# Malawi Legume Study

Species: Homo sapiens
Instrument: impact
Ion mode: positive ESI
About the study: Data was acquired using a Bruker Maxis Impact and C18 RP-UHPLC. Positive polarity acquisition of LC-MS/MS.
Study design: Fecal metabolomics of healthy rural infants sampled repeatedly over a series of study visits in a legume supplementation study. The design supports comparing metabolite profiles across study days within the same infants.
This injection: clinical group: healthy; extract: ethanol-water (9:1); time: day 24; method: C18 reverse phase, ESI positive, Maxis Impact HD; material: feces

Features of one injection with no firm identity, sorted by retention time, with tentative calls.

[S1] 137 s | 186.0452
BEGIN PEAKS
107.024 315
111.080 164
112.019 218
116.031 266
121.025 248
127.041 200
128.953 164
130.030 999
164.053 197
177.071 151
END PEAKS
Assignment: No formula scored well. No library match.

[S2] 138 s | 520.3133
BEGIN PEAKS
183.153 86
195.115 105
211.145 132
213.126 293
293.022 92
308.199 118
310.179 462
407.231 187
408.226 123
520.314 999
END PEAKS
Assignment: Likely formula C26H41N5O6 ([M+H]+, ion C26H42N5O6+). Class: Polypeptides. This scan alone may not settle the call.
Peak formulas, by exact mass: 211.145: C11H19N2O2+; 310.179: C20H24NO2+; 520.314: C26H42N5O6+ (precursor)
Chance of each structure for C26H41N5O6 [M+H]+: CCC(C)C(N)C(=O)N1CCCC1C(=O)N1CCCC1C(=O)N1CCCC1C(=O)N1CCCC1C(=O)O (in silico) (0.11); CC(C)CC(N)C(=O)N1CCCC1C(=O)N1CCCC1C(=O)N1CCCC1C(=O)N1CCCC1C(=O)O (in silico) (0.07); not listed (0.82)

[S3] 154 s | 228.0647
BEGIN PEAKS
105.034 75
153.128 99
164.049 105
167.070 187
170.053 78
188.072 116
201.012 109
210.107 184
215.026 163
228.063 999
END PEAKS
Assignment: Composition C11H11NNaO3+; not identified further. This ion alone may not settle the call.

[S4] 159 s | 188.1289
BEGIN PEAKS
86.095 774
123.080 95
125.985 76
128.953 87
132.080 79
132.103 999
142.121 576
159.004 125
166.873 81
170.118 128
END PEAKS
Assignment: Likely formula C9H17NO3 ([M+H]+, ion C9H18NO3+). Class: Carboxylic acids and derivatives. This scan alone may not settle the call.
Peak formulas, by exact mass: 86.095: C5H12N+; 123.080: C8H11O+; 132.103: C6H14NO2+; 142.121: C8H16NO+; 170.118: C9H16NO2+

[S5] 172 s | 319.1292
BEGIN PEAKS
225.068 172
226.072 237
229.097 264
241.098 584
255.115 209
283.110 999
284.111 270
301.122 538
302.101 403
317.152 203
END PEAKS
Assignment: Likely formula C16H18N2O5 ([M+H]+, ion C16H19N2O5+).
Peak formulas, by exact mass: 226.072: C10H12NO5+; 229.097: C13H13N2O2+; 241.098: C14H13N2O2+; 283.110: C16H15N2O3+; 302.101: C16H16NO5+

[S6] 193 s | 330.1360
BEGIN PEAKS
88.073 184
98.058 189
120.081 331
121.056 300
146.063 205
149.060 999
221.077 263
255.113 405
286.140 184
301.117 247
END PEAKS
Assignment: Small ions: 120.081 C8H10N+. No formula scored well. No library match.

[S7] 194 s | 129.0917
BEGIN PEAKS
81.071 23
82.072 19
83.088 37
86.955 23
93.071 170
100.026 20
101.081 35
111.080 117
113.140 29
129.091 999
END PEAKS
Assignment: Likely formula C7H12O2 ([M+H]+, ion C7H13O2+).

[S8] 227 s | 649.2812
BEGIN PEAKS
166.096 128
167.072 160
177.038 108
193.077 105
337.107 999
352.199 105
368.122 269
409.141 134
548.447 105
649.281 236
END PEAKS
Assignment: Ion formula probably C35H41N2O10+. This scan alone may not settle the call.
Peak formulas, by exact mass: 177.038: C6H9O6+; 193.077: C13H9N2+; 337.107: C20H17O5+; 649.281: C35H41N2O10+ (precursor)

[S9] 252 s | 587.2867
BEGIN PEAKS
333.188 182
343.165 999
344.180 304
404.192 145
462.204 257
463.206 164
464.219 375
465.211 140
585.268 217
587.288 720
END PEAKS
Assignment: Likely formula C33H38N4O6 ([M+H]+, ion C33H39N4O6+).
Peak formulas, by exact mass: 343.165: C19H23N2O4+; 344.180: C15H26N3O6+; 465.211: C25H29N4O5+; 587.288: C33H39N4O6+ (precursor)
Chance of each structure for C33H38N4O6 [M+H]+: Phycourobilin, C=CC1=C(C)C(CC2=NC(=Cc3[nH]c(CC4NC(=O)C(C)=C4C=C)c(C)c3CCC(=O)O)C(CCC(=O)O)=C2C)NC1=O (0.35); C=CC1=C(C)C(Cc2[nH]c(C=c3[nH]c(=CC4=NC(=O)C(C)C4=CC)c(C)c3CCC(=O)O)c(CCC(=O)O)c2C)NC1=O (0.16); not listed (0.49)

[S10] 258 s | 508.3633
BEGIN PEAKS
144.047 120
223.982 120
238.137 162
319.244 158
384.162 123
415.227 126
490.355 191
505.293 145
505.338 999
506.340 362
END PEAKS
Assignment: Ion formula probably C29H50NO6+.

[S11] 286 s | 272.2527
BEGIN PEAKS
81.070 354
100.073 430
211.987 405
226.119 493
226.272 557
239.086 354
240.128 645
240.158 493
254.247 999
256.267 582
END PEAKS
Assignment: No formula scored well. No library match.

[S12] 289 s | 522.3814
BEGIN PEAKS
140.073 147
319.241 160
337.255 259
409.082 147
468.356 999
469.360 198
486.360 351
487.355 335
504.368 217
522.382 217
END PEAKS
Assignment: Ion formula probably C30H52NO6+.

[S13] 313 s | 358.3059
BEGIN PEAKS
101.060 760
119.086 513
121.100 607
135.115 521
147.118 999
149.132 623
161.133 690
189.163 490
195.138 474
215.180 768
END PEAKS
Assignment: Small ions: 149.132 C11H17+, 119.086 C9H11+. No formula scored well. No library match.

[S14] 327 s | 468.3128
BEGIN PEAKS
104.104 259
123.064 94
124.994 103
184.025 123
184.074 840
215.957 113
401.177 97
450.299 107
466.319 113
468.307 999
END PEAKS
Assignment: Composition C22H47NO7P+; not identified further. This scan alone may not settle the call.

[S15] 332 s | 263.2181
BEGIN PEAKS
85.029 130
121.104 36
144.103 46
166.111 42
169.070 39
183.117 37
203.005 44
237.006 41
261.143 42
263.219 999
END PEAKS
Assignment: No formula scored well. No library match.
